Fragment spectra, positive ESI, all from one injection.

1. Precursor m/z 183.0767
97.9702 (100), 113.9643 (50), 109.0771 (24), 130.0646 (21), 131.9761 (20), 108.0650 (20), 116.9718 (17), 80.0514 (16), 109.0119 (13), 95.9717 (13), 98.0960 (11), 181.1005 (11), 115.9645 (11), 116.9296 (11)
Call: The ion is C8H11N2O3+. This scan alone may not settle the call. Some main peaks are unassigned, so the spectrum may be mixed. RT = 1.6 min

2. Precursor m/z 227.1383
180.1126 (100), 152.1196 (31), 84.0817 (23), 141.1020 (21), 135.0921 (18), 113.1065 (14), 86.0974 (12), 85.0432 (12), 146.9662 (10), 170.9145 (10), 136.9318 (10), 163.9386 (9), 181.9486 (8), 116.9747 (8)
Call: Small ions: 135.0921 C8H11N2+. RT = 1.7 min

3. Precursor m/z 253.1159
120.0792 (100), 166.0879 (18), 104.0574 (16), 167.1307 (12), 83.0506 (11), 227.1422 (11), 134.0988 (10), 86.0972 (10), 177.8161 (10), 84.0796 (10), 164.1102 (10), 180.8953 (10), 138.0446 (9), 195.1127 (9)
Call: Ion formula probably C10H18N2NaO4+. RT = 1.7 min.
Annotated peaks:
m/z 86.0972 C5H12N+
m/z 120.0792 C6H11NNa+
m/z 195.1127 C10H15N2O2+ loss of H3NaO2

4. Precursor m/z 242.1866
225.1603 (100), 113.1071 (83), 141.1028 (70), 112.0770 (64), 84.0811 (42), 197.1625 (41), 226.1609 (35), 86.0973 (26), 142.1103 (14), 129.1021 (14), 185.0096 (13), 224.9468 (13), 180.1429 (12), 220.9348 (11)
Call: Ion formula probably C12H24N3O2+. RT = 1.9 min.
Annotated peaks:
m/z 84.0811 C5H10N+
m/z 86.0973 C5H12N+
m/z 113.1071 C6H13N2+
m/z 129.1021 C6H13N2O+
m/z 141.1028 C7H13N2O+
m/z 225.1603 C12H21N2O2+ loss of NH3
Chance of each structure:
3-(4-aminobutyl)-6-(2-methylpropyl)piperazine-2,5-dione, CC(C)CC1NC(=O)C(CCCCN)NC1=O as [M+H]+, p=23%
3-(4-aminobutyl)-6-[(2S)-butan-2-yl]piperazine-2,5-dione, CCC(C)C1NC(=O)C(CCCCN)NC1=O as [M+H]+ (in silico), p=4%
H-Lys-Leu-OH, CC(C)CC(NC(=O)C(N)CCCCN)C(=O)O as [M+H-H2O]+, p=3%
other, p=70%

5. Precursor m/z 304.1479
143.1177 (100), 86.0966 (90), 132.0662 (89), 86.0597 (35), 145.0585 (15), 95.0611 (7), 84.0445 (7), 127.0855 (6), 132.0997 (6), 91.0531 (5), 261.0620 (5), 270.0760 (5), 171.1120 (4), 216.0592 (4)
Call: Small ions: 132.0662 C5H10NO3+, 95.0611 C5H7N2+, 86.0966 C5H12N+, 86.0597 C4H8NO+, 84.0445 C4H6NO+. RT = 1.9 min

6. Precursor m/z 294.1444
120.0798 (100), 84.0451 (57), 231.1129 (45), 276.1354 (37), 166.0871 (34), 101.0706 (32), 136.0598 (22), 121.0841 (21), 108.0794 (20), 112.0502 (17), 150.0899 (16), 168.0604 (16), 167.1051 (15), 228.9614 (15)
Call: Likely formula C14H19N3O4 ([M+H]+, ion C14H20N3O4+). RT = 2.0 min

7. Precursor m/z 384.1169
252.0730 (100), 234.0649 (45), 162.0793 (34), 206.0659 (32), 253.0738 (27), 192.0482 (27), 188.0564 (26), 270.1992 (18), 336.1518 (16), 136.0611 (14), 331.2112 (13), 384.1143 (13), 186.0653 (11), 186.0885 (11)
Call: Tentatively S-N6-succinyladenosine, O=C(O)CC(Nc1ncnc2c1ncn2C1OC(CO)C(O)C1O)C(=O)O or a related isomer (C14H17N5O8, [M+H]+). This scan alone may not settle the call. RT = 2.0 min.
Annotated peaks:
m/z 162.0793 C9H10N2O+•
m/z 186.0885 C7H12N3O3+
m/z 206.0659 C7H12NO6+
m/z 234.0649 C11H10N2O4+•
m/z 252.0730 C9H10N5O4+
m/z 384.1143 C14H18N5O8+ precursor
Chance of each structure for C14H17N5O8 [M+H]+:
S-N6-succinyladenosine, O=C(O)CC(Nc1ncnc2c1ncn2C1OC(CO)C(O)C1O)C(=O)O, p=42%
other, p=58%

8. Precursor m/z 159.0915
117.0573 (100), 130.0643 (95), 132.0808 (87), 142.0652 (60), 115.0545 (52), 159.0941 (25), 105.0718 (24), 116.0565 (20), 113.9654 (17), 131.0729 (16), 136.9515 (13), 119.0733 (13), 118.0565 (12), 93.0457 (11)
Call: Likely formula C10H10N2 ([M+H]+, ion C10H11N2+). Class: Indoles and derivatives. This scan alone may not settle the call. RT = 2.1 min.
Annotated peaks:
m/z 93.0457 C5H5N2+ loss of C5H6
m/z 115.0545 C9H7+ loss of CH4N2
m/z 117.0573 C8H7N+•
m/z 119.0733 C8H9N+•
m/z 131.0729 C9H9N+•
m/z 132.0808 C9H10N+ loss of HCN
m/z 142.0652 C10H8N+ loss of NH3
Chance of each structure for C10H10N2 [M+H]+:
1,2,3,4-tetrahydropyrrolo[2,3-b]indole, c1ccc2c3c([nH]c2c1)NCC3, p=35%
3-(aziridin-2-yl)-1H-indole, c1ccc2c(C3CN3)c[nH]c2c1, p=13%
2-(1H-indol-3-yl)ethanimine, N=CCc1c[nH]c2ccccc12, p=7%
other, p=45%

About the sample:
Organism or sample type: Parabacteroides johnsonii
Instrument: maXis
Method: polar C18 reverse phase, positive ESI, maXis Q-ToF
Medium: fecal culture medium with bile salts
Extract: methanol
Time: 72 h anaerobic incubation
Strain: Parabacteroides johnsonii CL02T12C29
Material: bacterial culture
Dataset: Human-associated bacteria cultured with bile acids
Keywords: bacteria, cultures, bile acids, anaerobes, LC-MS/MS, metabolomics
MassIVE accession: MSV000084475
